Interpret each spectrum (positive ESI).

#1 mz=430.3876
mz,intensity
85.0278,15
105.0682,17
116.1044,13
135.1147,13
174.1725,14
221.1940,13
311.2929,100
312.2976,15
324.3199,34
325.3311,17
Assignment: Best ion formula, uncertain: C25H52NO4+. A better scan would help confirm this. Some main peaks are unassigned, so the spectrum may be mixed. Retention 7.9 min.

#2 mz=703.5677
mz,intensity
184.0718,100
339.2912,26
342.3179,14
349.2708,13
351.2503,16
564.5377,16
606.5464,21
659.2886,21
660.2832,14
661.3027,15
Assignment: Unassigned. Retention 8.6 min.

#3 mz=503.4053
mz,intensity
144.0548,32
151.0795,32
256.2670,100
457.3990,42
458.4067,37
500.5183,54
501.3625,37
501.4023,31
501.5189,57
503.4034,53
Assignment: Losses from the precursor: CH2O2 to 457.3990. Small ions: 144.0548 C8H6N3+. Retention 10.5 min.

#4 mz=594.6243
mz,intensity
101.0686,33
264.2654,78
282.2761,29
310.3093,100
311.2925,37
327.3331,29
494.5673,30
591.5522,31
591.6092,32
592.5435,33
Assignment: Unknown. Retention 10.6 min.

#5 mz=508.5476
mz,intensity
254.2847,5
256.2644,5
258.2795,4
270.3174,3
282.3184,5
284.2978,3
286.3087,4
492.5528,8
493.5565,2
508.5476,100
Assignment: Unassigned. Retention 11.0 min.

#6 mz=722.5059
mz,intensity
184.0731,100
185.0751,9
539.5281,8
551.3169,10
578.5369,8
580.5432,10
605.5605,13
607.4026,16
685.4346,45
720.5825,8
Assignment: Best ion formula, uncertain: C39H74NNaO7P+. Another ion of the same compound would help confirm this. Retention 11.3 min.
Assigned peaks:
- m/z 580.5432 C38H71NNaO+

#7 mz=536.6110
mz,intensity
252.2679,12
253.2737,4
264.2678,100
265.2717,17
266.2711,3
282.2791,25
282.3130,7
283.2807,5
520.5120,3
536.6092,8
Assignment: Formula candidates: C37H78N+ 0.22. Retention 13.0 min.

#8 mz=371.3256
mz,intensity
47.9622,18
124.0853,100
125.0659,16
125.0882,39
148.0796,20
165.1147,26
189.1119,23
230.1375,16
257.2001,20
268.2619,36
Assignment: Best ion formula, uncertain: C21H43N2O3+. A better scan would help confirm this. Some main peaks are unassigned, so the spectrum may be mixed. Retention 13.4 min.

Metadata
Species named by the depositors: Pseudomonas aeruginosa group
Mass spectrometer: maXis
Material: sputum culture in artificial CF medium
Setting: pH 8.5
Health: cystic fibrosis
Title: WinCF pH Experiments
